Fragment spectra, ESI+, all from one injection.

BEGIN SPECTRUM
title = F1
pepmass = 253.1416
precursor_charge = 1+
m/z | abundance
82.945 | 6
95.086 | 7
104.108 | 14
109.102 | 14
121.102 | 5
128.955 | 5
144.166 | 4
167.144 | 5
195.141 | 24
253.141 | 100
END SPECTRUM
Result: Ion formula probably C12H22NaO4+. A better scan would help confirm this. Eluted at 4.9 min.

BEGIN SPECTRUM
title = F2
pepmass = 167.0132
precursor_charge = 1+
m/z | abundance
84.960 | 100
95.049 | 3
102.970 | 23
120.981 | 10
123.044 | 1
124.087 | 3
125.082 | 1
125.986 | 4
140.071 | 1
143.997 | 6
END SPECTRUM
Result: Likely inorganic or metal-containing ion. Eluted at 4.9 min.

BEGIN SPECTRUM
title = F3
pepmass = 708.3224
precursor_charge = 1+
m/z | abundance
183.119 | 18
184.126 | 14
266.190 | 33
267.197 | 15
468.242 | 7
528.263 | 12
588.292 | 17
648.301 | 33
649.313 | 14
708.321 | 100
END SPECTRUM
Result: Neutral losses: C2H4O2 to 648.301. Eluted at 4.9 min.

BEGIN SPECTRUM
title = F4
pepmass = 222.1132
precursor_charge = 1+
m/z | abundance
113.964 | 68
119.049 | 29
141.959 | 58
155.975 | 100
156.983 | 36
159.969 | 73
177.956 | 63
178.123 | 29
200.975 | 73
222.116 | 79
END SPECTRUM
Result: Neutral losses: CO2 to 178.123. Eluted at 4.9 min.

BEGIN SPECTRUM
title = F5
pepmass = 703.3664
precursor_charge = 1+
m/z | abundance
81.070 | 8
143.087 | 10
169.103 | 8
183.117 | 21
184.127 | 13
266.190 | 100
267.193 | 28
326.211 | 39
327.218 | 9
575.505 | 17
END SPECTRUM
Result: Unknown. Eluted at 4.9 min.

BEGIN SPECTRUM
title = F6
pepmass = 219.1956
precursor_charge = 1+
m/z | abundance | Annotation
80.949 | 3 | 
82.946 | 10 | 
83.086 | 12 | C6H11+
89.060 | 100 | 
90.977 | 81 | 
101.096 | 24 | C6H13O+
107.071 | 18 | 
161.062 | 4 | 
172.954 | 4 | 
180.067 | 3 | 
END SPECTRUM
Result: Likely formula C12H26O3 ([M+H]+, ion C12H27O3+). Class: Organooxygen compounds. A better scan would help confirm this. Eluted at 5.0 min.
Ranked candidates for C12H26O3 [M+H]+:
  1-[2-(2-butoxyethoxy)ethoxy]butane, CCCCOCCOCCOCCCC, p=0.42
  none of these, p=0.58

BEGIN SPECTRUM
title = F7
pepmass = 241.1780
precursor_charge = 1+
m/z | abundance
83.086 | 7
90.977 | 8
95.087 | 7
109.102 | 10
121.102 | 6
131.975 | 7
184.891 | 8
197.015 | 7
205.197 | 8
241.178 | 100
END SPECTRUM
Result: Likely 8,8-Dimethoxy-2,6-dimethyl-2-octanol, COC(CC(C)CCCC(C)(C)O)OC (C12H26O3, [M+Na]+). Eluted at 5.0 min.

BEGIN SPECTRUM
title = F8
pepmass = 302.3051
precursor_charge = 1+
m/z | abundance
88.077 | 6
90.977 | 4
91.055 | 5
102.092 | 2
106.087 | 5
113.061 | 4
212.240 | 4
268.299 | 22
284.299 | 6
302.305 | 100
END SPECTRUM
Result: Composition C18H40NO2+; not identified further. A better scan would help confirm this. Eluted at 5.0 min.

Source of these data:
Species: Zea mays with Bacillus subtilis
MS platform: Q-Exactive
Preparation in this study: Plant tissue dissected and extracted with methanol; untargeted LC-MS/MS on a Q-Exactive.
Treatment: Bacillus subtilis inoculation
Material: corn plant tissue
Extract: methanol
Study: Corn-Bacillus Interaction V
